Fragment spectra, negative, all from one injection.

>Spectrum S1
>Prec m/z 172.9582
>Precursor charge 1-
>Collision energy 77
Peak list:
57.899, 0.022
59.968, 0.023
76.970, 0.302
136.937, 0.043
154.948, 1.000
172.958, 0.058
Neutral losses: H2O to 154.948. Tentative composition C2H5O5S2-. This ion alone may not settle the call. RT = 16.7 min

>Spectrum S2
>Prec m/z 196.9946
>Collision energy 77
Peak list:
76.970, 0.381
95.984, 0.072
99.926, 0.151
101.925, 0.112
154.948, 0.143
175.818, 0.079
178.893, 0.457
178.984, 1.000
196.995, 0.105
Reads as inorganic or metal-containing ion. RT = 16.6 min

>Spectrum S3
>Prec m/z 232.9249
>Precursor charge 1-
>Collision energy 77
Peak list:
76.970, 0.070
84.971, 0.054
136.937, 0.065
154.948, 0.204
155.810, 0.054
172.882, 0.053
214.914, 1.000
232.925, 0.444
Reads as inorganic or metal-containing ion. RT = 16.7 min

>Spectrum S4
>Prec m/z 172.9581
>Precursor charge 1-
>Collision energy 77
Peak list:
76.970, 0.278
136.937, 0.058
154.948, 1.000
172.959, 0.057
Neutral losses: H2O to 154.948. Tentative composition C2H5O5S2-. This ion alone may not settle the call. RT = 16.6 min

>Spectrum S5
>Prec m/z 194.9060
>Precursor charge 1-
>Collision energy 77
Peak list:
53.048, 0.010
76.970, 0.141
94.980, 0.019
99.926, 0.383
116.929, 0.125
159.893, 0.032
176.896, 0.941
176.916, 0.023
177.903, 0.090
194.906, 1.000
Reads as inorganic or metal-containing ion. RT = 16.6 min

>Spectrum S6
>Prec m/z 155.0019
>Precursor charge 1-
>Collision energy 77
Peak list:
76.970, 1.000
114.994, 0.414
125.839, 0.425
Tentative composition C3H7O5S-. RT = 16.6 min.
Candidates for C3H8O5S [M-H]-, with the chance of each: methyl 2,2-dihydroxyethanesulfonate, COS(=O)(=O)CC(O)O (14%); not listed (86%)

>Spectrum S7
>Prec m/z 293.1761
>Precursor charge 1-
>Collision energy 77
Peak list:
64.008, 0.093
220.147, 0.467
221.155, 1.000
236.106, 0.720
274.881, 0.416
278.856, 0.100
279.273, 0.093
Formula candidates: C17H25O4-, score 0.80. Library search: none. RT = 16.6 min

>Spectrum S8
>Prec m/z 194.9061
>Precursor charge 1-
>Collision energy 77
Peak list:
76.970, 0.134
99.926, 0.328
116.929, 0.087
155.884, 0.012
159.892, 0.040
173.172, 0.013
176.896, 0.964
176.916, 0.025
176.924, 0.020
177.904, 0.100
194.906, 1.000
Reads as inorganic or metal-containing ion. RT = 16.7 min

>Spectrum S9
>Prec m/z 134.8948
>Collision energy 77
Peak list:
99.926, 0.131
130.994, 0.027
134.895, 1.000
Reads as inorganic or metal-containing ion. A better scan would help confirm this. RT = 16.6 min

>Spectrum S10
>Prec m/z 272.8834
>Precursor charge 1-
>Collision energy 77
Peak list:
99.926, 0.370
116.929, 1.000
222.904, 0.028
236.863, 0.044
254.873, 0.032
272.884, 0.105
Reads as inorganic or metal-containing ion. A better scan would help confirm this. RT = 16.6 min

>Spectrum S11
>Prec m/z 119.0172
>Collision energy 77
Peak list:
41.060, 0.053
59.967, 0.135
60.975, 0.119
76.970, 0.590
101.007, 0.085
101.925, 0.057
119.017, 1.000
Neutral losses: H2O to 101.007, C3H6 to 76.970. Tentative composition C4H7O2S-. Likely class: Sulfonyls. RT = 16.7 min

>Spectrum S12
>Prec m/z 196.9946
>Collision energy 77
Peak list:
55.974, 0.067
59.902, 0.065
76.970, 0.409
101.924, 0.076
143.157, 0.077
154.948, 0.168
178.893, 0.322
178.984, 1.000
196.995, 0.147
Reads as inorganic or metal-containing ion. RT = 16.7 min

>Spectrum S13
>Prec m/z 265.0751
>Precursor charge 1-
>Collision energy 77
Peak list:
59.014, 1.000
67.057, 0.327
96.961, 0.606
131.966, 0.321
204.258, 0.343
Tentative composition C10H17O6S-. RT = 16.6 min

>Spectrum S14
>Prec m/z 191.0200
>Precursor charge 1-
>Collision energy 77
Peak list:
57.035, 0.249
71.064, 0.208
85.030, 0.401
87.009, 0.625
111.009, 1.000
Main product ions: 111.009 C5H3O3-, 87.009 C3H3O3-. [M-H]- of C6H8O7; probably Citric acid, O=C(O)CC(O)(CC(=O)O)C(=O)O or a near isomer. RT = 16.6 min.
Candidates for C6H8O7 [M-H]-, with the chance of each: Citric acid, O=C(O)CC(O)(CC(=O)O)C(=O)O (49%); 2-(dioxiran-3-ylmethyl)-2-hydroxybutanedioic acid, O=C(O)CC(O)(CC1OO1)C(=O)O (6%); Glucaro-1,4-lactone, O=C1OC(C(O)C(=O)O)C(O)C1O (4%); not listed (41%)

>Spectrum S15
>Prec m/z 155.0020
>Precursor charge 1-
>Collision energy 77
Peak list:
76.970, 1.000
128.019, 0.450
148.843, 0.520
Tentative composition C3H7O5S-. RT = 16.7 min.
Candidates for C3H8O5S [M-H]-, with the chance of each: methyl 2,2-dihydroxyethanesulfonate, COS(=O)(=O)CC(O)O (14%); not listed (86%)

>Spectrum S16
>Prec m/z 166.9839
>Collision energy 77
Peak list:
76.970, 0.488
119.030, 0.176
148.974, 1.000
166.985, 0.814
Neutral losses: H2O to 148.974. Tentative composition C4H7O3S2-. A better scan would help confirm this. RT = 16.6 min

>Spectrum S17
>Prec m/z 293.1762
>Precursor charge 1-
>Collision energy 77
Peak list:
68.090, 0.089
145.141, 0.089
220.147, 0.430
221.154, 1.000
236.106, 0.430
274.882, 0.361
Formula candidates: C17H25O4-, score 0.82. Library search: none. RT = 16.6 min

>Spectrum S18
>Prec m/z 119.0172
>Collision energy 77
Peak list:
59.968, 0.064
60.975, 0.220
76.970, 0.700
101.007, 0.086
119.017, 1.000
Neutral losses: H2O to 101.007, C3H6 to 76.970. Fragment formulas: 101.007 C4H5OS-, 76.970 CHO2S-, 60.975 CHOS-. Tentative composition C4H7O2S-. Likely class: Sulfonyls. RT = 16.6 min

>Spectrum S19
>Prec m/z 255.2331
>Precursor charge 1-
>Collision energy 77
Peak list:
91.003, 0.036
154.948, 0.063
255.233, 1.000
Composition C16H31O2-; not identified further. A better scan would help confirm this. RT = 16.6 min

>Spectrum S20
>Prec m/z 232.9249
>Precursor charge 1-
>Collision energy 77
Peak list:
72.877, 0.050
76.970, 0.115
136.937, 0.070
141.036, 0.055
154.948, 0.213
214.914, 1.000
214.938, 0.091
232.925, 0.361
Reads as inorganic or metal-containing ion. RT = 16.6 min

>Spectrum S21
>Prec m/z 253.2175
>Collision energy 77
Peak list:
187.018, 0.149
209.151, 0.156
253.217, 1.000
Composition C16H29O2-; not identified further. A better scan would help confirm this. RT = 16.6 min

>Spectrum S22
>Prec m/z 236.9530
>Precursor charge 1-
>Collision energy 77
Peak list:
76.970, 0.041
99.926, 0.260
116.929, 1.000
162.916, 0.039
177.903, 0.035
Reads as metal adduct ion. RT = 16.6 min

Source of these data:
Source: Escherichia coli
Acquired on: Thermo Orbitrap Exploris 240
Sample: treatment: untreated growth control; time: 0 h; material: bacterial cell pellet; strain: clinical isolate
Dataset: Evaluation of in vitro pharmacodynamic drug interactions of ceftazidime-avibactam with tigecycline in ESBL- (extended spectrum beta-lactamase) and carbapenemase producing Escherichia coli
